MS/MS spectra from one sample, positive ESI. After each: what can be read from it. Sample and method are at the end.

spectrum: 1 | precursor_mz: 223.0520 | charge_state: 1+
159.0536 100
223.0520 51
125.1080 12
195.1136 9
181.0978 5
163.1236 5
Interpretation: Ion C8H12N2NaO2S+, likely [M+Na]+ of C8H12N2O2S; structure open. Eluted at 68 s.
Ranked candidates for C8H12N2O2S [M+Na]+: C[S+]([O-])CCNC(=O)c1ccc[nH]1 (in silico), p=18%; something else, p=82%
Peak assignments: 223.0520 C8H12N2NaO2S+ (precursor); 159.0536 C7H8N2NaO+ loss of CH4OS

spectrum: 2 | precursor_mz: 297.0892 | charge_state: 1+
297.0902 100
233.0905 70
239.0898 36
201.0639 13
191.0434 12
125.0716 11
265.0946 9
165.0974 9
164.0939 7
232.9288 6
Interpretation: Tentative composition C11H18N2NaO4S+. Eluted at 88 s.
Peak assignments: 297.0902 C11H18N2NaO4S+ (precursor); 233.0905 C10H14N2NaO3+ loss of CH4OS; 191.0434 C7H8N2NaO3+; 125.0716 C6H9N2O+

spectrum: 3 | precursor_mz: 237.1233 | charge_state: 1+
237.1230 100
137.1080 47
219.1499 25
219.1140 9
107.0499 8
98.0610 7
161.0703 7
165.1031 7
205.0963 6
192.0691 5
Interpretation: Neutral losses: H2O to 219.1140, CH4O to 205.0963. Low-mass fragments fit 165.1031 C9H13N2O+, 137.1080 C8H13N2+, 107.0499 C7H7O+, 98.0610 C5H8NO+. Eluted at 79 s.

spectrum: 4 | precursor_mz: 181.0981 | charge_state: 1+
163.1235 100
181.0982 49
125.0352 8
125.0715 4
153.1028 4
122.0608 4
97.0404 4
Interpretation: Tentative composition C9H13N2O2+. Eluted at 86 s.

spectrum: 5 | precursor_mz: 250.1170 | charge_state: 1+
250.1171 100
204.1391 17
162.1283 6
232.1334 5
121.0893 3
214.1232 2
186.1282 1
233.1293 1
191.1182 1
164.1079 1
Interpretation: The ion is C10H17N3NaO3+. This ion alone may not settle the call. Eluted at 78 s.

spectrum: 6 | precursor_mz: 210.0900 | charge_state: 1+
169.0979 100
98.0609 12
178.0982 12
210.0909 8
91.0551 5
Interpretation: Low-mass fragments fit 98.0609 C5H8NO+, 91.0551 C7H7+. Eluted at 59 s.

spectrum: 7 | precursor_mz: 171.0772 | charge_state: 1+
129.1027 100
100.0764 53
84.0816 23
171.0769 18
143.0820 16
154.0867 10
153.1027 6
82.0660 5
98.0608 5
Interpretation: Ion C7H11N2O3+, likely [M+H]+ of C7H10N2O3; structure open. Eluted at 75 s.

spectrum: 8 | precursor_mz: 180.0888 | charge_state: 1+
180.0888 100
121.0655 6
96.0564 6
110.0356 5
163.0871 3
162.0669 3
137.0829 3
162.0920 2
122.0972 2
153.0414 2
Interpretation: Tentative composition C7H10N5O+. A better scan would help confirm this. Eluted at 44 s.

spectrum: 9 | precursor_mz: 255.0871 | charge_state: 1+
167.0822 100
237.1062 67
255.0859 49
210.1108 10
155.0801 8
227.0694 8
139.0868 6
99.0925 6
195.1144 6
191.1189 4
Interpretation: Ion C11H12N4NaO2+, likely [M+Na]+ of C11H12N4O2; structure open. Class: Carboxylic acids and derivatives. This ion alone may not settle the call. Eluted at 76 s.
Peak assignments: 255.0859 C11H12N4NaO2+ (precursor); 167.0822 C8H11N2O2+ loss of C3HN2Na; 139.0868 C7H11N2O+

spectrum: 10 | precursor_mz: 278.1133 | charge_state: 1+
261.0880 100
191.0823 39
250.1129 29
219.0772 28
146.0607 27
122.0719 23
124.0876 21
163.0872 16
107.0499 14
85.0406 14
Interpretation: Neutral losses: NH3 to 261.0880. Low-mass fragments fit 124.0876 C6H10N3+, 122.0719 C6H8N3+, 107.0499 C7H7O+, 85.0406 C3H5N2O+. Eluted at 58 s.

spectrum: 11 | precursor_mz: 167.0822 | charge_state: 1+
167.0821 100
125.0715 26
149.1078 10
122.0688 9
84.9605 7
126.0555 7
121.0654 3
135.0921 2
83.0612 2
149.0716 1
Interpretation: Ion C8H11N2O2+, likely [M+H]+ of C8H10N2O2; structure open. Eluted at 43 s.
Ranked candidates for C8H10N2O2 [M+H]+: N-(3-amino-4-hydroxyphenyl)acetamide, CC(=O)Nc1ccc(O)c(N)c1, p=7%; N-(4-methyl-3-oxo-4H-pyridin-2-yl)acetamide, CC(=O)NC1=NC=CC(C)C1=O, p=6%; CC(=O)Nc1nc(C)ccc1O (in silico), p=4%; something else, p=83%
Peak assignments: 167.0821 C8H11N2O2+ (precursor); 149.0716 C8H9N2O+ loss of H2O; 126.0555 C6H8NO2+ loss of C2H3N; 125.0715 C6H9N2O+ loss of C2H2O; 83.0612 C4H7N2+ loss of C4H4O2

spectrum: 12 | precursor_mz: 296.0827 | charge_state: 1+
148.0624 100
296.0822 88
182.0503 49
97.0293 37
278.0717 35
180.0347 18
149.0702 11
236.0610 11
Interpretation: Tentative composition C11H14N5O3S+. Eluted at 65 s.
Peak assignments: 296.0822 C11H14N5O3S+ (precursor); 278.0717 C11H12N5O2S+ loss of H2O; 236.0610 C9H10N5OS+ loss of C2H4O2; 182.0503 C6H8N5S+; 180.0347 C6H6N5S+; 149.0702 C6H7N5+•; 148.0624 C6H6N5+; 97.0293 C5H5O2+

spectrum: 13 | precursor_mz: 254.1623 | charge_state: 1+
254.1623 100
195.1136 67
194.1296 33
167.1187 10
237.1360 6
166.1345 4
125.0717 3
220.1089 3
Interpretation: [M+H]+ of C11H19N5O2; a weak lead is Verpacamide A, NC(N)=NCCCC1NC(=O)C2CCCN2C1=O or something close to it. Class: Carboxylic acids and derivatives. Eluted at 40 s.
Ranked candidates for C11H19N5O2 [M+H]+: Verpacamide A, NC(N)=NCCCC1NC(=O)C2CCCN2C1=O, p=59%; something else, p=41%
Peak assignments: 254.1623 C11H20N5O2+ (precursor); 237.1360 C11H17N4O2+ loss of NH3; 195.1136 C10H15N2O2+ loss of CH5N3; 194.1296 C10H16N3O+ loss of CH4N2O; 167.1187 C9H15N2O+ loss of C2H5N3O; 166.1345 C9H16N3+ loss of C2H4N2O2; 125.0717 C6H9N2O+

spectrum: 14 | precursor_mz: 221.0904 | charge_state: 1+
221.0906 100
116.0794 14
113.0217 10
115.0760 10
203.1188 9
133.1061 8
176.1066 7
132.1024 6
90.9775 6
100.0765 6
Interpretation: Ion C9H14N2NaO3+, likely [M+Na]+ of C9H14N2O3; structure open. Class: Diazines. This ion alone may not settle the call. Eluted at 50 s.
Peak assignments: 221.0906 C9H14N2NaO3+ (precursor); 115.0760 C6H11O2+; 113.0217 C3H6NaO3+; 100.0765 C5H10NO+

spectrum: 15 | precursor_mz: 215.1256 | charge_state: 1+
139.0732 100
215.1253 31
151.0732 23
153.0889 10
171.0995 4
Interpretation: [M+H]+ of C7H14N6O2; a weak lead is 2-N,4-N-bis(methoxymethyl)-1,3,5-triazine-2,4,6-triamine, COCNc1nc(N)nc(NCOC)n1 or something close to it. Eluted at 52 s.
Ranked candidates for C7H14N6O2 [M+H]+: 2-N,2-N-bis(methoxymethyl)-1,3,5-triazine-2,4,6-triamine, COCN(COC)c1nc(N)nc(N)n1, p=30%; 2-N,4-N-bis(methoxymethyl)-1,3,5-triazine-2,4,6-triamine, COCNc1nc(N)nc(NCOC)n1, p=30%; something else, p=40%

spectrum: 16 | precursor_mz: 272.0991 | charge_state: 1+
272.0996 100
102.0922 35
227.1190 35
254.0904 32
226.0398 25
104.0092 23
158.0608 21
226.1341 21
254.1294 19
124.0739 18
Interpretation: No confident match or formula. Eluted at 84 s.

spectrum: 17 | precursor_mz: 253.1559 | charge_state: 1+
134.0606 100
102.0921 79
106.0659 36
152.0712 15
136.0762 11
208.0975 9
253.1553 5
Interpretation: Tentative composition C13H21N2O3+. This ion alone may not settle the call. Eluted at 86 s.
Peak assignments: 253.1553 C13H21N2O3+ (precursor); 208.0975 C11H14NO3+ loss of C2H7N; 152.0712 C8H10NO2+; 136.0762 C8H10NO+; 134.0606 C8H8NO+; 106.0659 C7H8N+; 102.0921 C5H12NO+

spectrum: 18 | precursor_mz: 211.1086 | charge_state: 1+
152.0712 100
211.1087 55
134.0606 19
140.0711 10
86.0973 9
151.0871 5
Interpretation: [M+H]+ of C10H14N2O3; best candidate, uncertain: CC(=O)NCc1c(CO)cnc(C)c1O. Eluted at 44 s.
Ranked candidates for C10H14N2O3 [M+H]+: CC(=O)NCc1c(CO)cnc(C)c1O, p=60%; CC(=O)NCc1c(C)cc(C)n(O)c1=O, p=4%; something else, p=36%
Peak assignments: 211.1087 C10H15N2O3+ (precursor); 152.0712 C8H10NO2+ loss of C2H5NO; 151.0871 C8H11N2O+ loss of C2H4O2; 140.0711 C7H10NO2+ loss of C3H5NO; 134.0606 C8H8NO+ loss of C2H7NO2; 86.0973 C5H12N+

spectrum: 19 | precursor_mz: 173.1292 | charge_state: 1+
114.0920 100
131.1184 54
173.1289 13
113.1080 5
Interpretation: [M+H]+ of C8H16N2O2, probably N-(4-acetamidobutyl)acetamide, CC(=O)NCCCCNC(C)=O. Class: Carboxylic acids and derivatives. Eluted at 50 s.
Ranked candidates for C8H16N2O2 [M+H]+: N-(4-acetamidobutyl)acetamide, CC(=O)NCCCCNC(C)=O, p=78%; something else, p=22%
Peak assignments: 173.1289 C8H17N2O2+ (precursor); 131.1184 C6H15N2O+ loss of C2H2O; 114.0920 C6H12NO+ loss of C2H5NO; 113.1080 C6H13N2+ loss of C2H4O2

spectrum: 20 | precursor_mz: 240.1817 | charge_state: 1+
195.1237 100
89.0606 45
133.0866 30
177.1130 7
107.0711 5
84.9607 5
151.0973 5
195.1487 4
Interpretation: [M+NH4]+ of C10H22O5, probably 3,6,9,12-Tetraoxatetradecan-1-ol, CCOCCOCCOCCOCCO. Class: Organooxygen compounds. Eluted at 62 s.
Ranked candidates for C10H22O5 [M+NH4]+: 3,6,9,12-Tetraoxatetradecan-1-ol, CCOCCOCCOCCOCCO, p=72%; something else, p=28%
Peak assignments: 195.1237 C8H19O5+ loss of C2H7N; 177.1130 C8H17O4+ loss of C2H9NO; 151.0973 C6H15O4+ loss of C4H11NO; 107.0711 C4H11O3+; 89.0606 C4H9O2+

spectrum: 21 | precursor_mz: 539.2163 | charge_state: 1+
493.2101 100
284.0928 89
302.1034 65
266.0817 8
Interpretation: Ranked ion formulas (unconfirmed): C27H31N4O8+, score 0.22. Neutral losses: CH2O2 to 493.2101. Eluted at 81 s.

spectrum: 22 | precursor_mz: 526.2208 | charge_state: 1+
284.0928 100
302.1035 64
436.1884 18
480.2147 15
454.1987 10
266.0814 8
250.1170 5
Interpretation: Tentative composition C27H32N3O8+. Eluted at 80 s.
Peak assignments: 480.2147 C26H30N3O6+ loss of CH2O2; 454.1987 C24H28N3O6+ loss of C3H4O2; 436.1884 C24H26N3O5+ loss of C3H6O3; 302.1035 C16H16NO5+; 284.0928 C16H14NO4+; 266.0814 C16H12NO3+

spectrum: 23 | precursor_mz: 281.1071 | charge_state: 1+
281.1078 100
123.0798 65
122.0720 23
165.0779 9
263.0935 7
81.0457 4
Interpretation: [M+H]+ of C12H16N4O2S; best candidate, uncertain: Cc1ncc(Cn2c(C)c(CCO)sc2=O)c(N)n1. Eluted at 66 s.
Ranked candidates for C12H16N4O2S [M+H]+: Cc1ncc(Cn2c(C)c(CCO)sc2=O)c(N)n1, p=66%; something else, p=34%
Peak assignments: 281.1078 C12H17N4O2S+ (precursor); 165.0779 C7H9N4O+; 123.0798 C6H9N3+•; 122.0720 C6H8N3+; 81.0457 C4H5N2+

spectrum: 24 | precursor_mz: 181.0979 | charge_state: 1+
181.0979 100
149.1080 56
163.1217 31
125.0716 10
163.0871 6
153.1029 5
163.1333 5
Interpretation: Tentative composition C9H13N2O2+. Eluted at 64 s.

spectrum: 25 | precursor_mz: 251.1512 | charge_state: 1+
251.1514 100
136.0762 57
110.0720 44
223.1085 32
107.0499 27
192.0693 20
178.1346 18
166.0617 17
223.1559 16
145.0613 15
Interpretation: Tentative composition C12H19N4O2+. Class: Carboxylic acids and derivatives. Eluted at 50 s.
Peak assignments: 251.1514 C12H19N4O2+ (precursor); 223.1559 C11H19N4O+ loss of CO; 178.1346 C10H16N3+ loss of C2H3NO2; 166.0617 C7H8N3O2+ loss of C5H11N; 136.0762 C8H10NO+; 110.0720 C5H8N3+; 107.0499 C7H7O+

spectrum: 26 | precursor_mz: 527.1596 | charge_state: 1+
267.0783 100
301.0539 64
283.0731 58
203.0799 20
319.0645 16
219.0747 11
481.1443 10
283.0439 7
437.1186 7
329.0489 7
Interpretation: Ranked ion formulas (unconfirmed): C26H28N2O8P+, score 0.21; C31H24N2NaO5+, score 0.12. Eluted at 47 s.

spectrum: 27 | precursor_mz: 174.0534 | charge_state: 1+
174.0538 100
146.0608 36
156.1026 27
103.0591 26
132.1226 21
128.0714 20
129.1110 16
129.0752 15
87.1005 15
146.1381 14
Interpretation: The ion is C8H9NNaO2+. This ion alone may not settle the call. Eluted at 69 s.

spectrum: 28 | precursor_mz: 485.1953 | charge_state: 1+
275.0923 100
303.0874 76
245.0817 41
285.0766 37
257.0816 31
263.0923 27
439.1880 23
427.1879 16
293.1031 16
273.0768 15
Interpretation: Ranked ion formulas (unconfirmed): C25H29N2O8+, score 0.27. Eluted at 71 s.

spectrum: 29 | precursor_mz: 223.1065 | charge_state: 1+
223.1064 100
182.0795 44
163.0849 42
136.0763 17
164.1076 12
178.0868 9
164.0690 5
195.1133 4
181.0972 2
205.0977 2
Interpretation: Tentative composition C9H16N2NaO3+. Eluted at 83 s.
Peak assignments: 223.1064 C9H16N2NaO3+ (precursor); 182.0795 C7H13NNaO3+ loss of C2H3N; 181.0972 C9H13N2O2+ loss of H3NaO; 164.0690 C7H11NNaO2+ loss of C2H5NO; 163.0849 C7H12N2NaO+ loss of C2H4O2; 136.0763 C8H10NO+ loss of CH6NNaO2

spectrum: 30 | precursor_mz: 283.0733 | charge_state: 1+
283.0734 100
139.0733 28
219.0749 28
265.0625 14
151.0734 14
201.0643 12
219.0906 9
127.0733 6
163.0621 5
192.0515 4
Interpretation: Tentative composition C10H16N2NaO4S+. Eluted at 42 s.
Peak assignments: 283.0734 C10H16N2NaO4S+ (precursor); 265.0625 C10H14N2NaO3S+ loss of H2O; 219.0749 C9H12N2NaO3+ loss of CH4OS; 192.0515 C7H9N2NaO3+•; 151.0734 C7H12NaO2+; 139.0733 C6H12NaO2+; 127.0733 C5H12NaO2+

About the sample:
The study covers: Epicoccum, Bacillus
Instrument: Q Exactive
Preparation in this study: Crude extracts of 1 L cultures grown for 1 week; analysed on a Q Exactive mass spectrometer.
Sample: time: 1 week; material: crude extract of culture
Project: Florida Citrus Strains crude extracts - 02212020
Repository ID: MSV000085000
